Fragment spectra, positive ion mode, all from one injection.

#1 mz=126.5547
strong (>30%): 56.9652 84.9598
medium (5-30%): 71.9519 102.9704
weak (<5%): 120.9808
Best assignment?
Likely inorganic or metal-containing ion. RT = 1.1 min

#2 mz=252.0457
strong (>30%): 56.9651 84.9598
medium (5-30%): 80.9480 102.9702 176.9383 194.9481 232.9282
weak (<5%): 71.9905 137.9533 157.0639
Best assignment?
Likely inorganic or metal-containing ion. RT = 1.1 min

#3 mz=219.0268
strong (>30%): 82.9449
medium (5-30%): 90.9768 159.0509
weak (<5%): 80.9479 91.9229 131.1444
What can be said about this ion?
Likely inorganic or metal-containing ion. This scan alone may not settle the call. RT = 1.2 min

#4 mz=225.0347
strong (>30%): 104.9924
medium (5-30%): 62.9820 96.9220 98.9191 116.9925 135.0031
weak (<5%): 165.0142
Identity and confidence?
Tentative formulas, best first: C7H14O4PS+ (score 0.13, explains 53%). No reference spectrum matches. RT = 1.2 min

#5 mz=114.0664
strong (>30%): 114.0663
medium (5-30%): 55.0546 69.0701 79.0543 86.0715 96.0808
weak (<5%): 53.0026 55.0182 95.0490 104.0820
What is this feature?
Tentatively Creatinine, CN1CC(=O)NC1=N (C4H7N3O, [M+H]+). RT = 1.3 min

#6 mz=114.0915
strong (>30%): 114.0915 [precursor]
medium (5-30%): 55.0546 [C4H7+ (loss of C2H5NO)] 69.0699 [C5H9+ (loss of CH3NO)] 79.0544 [C6H7+ (loss of H2O + NH3)] 86.0713 96.0807 [C6H10N+ (loss of H2O)]
weak (<5%): 53.0029 [C3HO+ (loss of C3H11N)] 55.0183 [C3H3O+ (loss of C3H9N)] 104.0819
What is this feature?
Composition C6H12NO+; not identified further. RT = 1.3 min

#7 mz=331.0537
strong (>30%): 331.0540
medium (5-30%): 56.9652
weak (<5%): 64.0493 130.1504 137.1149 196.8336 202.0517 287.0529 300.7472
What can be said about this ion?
Composition C10H16KN2O8+; not identified further. Another ion of the same compound would help confirm this. RT = 1.3 min

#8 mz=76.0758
strong (>30%): 58.0655 [C3H8N+ (loss of H2O)] 59.0733
medium (5-30%): 76.0758 [precursor]
weak (<5%): 51.0233 60.0448 [C2H6NO+ (loss of CH4)]
Best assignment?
Likely Trimethylamine N-oxide, C[N+](C)(C)[O-] (C3H9NO, [M+H]+). RT = 1.3 min.
Possible structures for C3H9NO [M+H]+ (probability): Trimethylamine N-oxide, C[N+](C)(C)[O-] 0.90; none of these 0.10

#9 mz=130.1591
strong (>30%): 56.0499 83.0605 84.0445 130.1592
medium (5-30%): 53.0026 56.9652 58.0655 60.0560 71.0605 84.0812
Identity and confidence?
Ion formula probably C8H20N+. The call may need more than this one scan. Some main peaks are unassigned, so the spectrum may be mixed. RT = 1.3 min

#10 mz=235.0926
strong (>30%): 56.0499 [C3H6N+] 102.0551 [C4H8NO2+] 235.0926 [precursor]
medium (5-30%): 74.0602 [C3H8NO+] 86.0602 [C4H8NO+] 132.0657 [C5H10NO3+] 160.0607 [C6H10NO4+ (loss of C2H5NO2)] 189.0868 [C7H13N2O4+ (loss of CH2O2)] 217.0823 [C8H13N2O5+ (loss of H2O)]
weak (<5%): 114.0554
Identity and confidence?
Likely Ethylenediaminetriacetic acid, O=C(O)CNCCN(CC(=O)O)CC(=O)O (C8H14N2O6, [M+H]+). Likely class: Carboxylic acids and derivatives. RT = 1.3 min.
Possible structures for C8H14N2O6 [M+H]+ (probability): Ethylenediaminetriacetic acid, O=C(O)CNCCN(CC(=O)O)CC(=O)O 0.71; none of these 0.29

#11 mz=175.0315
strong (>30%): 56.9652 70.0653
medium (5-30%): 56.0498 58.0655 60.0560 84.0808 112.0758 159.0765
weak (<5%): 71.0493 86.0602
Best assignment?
Formula: undetermined. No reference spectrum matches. RT = 1.3 min

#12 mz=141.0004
strong (>30%): 50.0156 [C4H2+•] 51.0234 [C4H3+ (loss of C2H2O2S)] 53.0390 [C4H5+ (loss of C2O2S)] 95.0493
medium (5-30%): 53.0028 [C3HO+ (loss of C3H4OS)] 56.9651 65.0025 [C4HO+ (loss of C2H4OS)] 77.0387 [C6H5+ (loss of O2S)] 95.0599 105.0449
What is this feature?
Composition C6H5O2S+; not identified further. Likely class: Benzene and substituted derivatives. RT = 1.3 min

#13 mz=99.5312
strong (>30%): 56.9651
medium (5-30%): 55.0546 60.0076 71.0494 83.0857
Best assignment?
Formula: undetermined. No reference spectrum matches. RT = 1.3 min

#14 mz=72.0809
strong (>30%): 55.0546 [C4H7+ (loss of NH3)] 72.0809 [precursor]
medium (5-30%): 56.0499 [C3H6N+ (loss of CH4)] 57.0577
weak (<5%): 53.0026 53.0390
What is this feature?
Composition C4H10N+; not identified further. May be an in-source fragment. RT = 1.4 min

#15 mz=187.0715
strong (>30%): 56.9651 70.0653 [C4H8N+] 97.0762 [C5H9N2+ (loss of C2H2O4)] 187.0716 [precursor]
medium (5-30%): 56.0499 [C3H6N+] 58.0655 [C3H8N+] 83.0604 [C4H7N2+] 118.0349 146.0296
weak (<5%): 136.0454
Identity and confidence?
Ion C7H11N2O4+, likely [M+H]+ of C7H10N2O4; structure open. This scan alone may not settle the call. RT = 1.4 min.
Possible structures for C7H10N2O4 [M+H]+ (probability): 2-(4-methyl-2,3-dioxopiperazin-1-yl)acetic acid, CN1CCN(CC(=O)O)C(=O)C1=O 0.17; 2-(3,4-dimethyl-2,5-dioxoimidazolidin-1-yl)acetic acid, CC1C(=O)N(CC(=O)O)C(=O)N1C 0.06; none of these 0.77

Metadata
Organism: Homo sapiens
Acquired on: Q Exactive
Study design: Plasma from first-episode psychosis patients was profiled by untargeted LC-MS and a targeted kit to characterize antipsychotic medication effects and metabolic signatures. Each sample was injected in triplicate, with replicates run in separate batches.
Clinical group: first episode psychosis
Material: plasma
Dataset: Global and targeted metabolomics characterizes antipsychotic medications, amino acid signatures, and platelet-activating factor involvement in first-episode psychosis
